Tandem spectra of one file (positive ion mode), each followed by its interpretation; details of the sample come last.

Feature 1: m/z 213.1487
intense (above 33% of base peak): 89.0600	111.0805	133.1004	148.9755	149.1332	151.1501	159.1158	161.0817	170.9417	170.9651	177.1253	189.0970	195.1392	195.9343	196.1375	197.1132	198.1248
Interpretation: Likely formula C12H20O3 ([M+H]+, ion C12H21O3+). Eluted at 5.4 min.

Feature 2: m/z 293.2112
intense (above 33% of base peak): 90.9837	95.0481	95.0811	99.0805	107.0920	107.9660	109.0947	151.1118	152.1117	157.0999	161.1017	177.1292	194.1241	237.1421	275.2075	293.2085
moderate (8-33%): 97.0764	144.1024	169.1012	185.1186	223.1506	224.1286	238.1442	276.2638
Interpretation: Ion formula probably C18H29O3+. Some main peaks are unassigned, so the spectrum may be mixed. Eluted at 7.0 min.

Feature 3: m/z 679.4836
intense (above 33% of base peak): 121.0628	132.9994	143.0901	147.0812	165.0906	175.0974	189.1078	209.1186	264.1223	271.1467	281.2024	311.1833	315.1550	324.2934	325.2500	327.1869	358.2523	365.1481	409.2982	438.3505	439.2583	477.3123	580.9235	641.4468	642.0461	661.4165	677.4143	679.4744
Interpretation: Ion formula probably C35H68NO11+. The selected precursor is its M+1 isotope peak. Eluted at 6.7 min.

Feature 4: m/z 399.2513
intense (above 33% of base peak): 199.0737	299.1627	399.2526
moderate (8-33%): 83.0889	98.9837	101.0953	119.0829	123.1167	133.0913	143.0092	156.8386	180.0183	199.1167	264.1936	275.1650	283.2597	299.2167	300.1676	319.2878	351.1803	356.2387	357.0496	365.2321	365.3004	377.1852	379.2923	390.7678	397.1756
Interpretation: Likely Tri(butoxyethyl)phosphate, CCCCOCCOP(=O)(OCCOCCCC)OCCOCCCC or a close isomer (C18H39O7P, [M+H]+). Eluted at 6.3 min.

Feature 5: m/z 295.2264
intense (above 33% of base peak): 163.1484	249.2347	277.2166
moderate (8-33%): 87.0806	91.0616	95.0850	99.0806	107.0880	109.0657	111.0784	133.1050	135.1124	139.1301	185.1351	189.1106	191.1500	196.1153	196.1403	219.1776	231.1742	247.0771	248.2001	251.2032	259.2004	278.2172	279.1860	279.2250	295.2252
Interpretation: Composition C18H31O3+; not identified further. Some main peaks are unassigned, so the spectrum may be mixed. Eluted at 5.4 min.

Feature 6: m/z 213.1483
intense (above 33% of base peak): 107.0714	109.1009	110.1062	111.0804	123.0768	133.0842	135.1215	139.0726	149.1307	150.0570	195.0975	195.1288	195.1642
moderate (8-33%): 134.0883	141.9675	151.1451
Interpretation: Ion formula probably C12H21O3+. Some main peaks are unassigned, so the spectrum may be mixed. Eluted at 5.1 min.

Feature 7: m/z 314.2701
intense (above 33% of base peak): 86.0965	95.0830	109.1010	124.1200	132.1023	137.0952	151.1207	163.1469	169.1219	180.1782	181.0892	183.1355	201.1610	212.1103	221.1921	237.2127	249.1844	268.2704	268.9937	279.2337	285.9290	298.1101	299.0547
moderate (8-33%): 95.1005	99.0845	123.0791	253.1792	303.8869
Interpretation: Ion formula probably C18H36NO3+. Some main peaks are unassigned, so the spectrum may be mixed. Eluted at 6.6 min.

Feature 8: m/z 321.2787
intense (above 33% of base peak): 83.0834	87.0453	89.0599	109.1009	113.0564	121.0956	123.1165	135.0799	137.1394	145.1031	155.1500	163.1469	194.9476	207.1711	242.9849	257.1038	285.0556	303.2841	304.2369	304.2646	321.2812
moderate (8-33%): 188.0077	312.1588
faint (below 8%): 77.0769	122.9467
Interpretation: Ion formula probably C21H37O2+. This scan alone may not settle the call. Some main peaks are unassigned, so the spectrum may be mixed. Eluted at 7.1 min.

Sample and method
Source: Homo sapiens
Acquired on: maXis
Study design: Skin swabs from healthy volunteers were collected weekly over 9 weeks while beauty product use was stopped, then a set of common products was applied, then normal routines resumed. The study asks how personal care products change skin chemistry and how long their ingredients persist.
Clinical group: healthy
Material: skin swab, Foot
Method: C18 positive ESI, maXis Q-TOF
Treatment: personal products resumed
Time: week 9
Dataset: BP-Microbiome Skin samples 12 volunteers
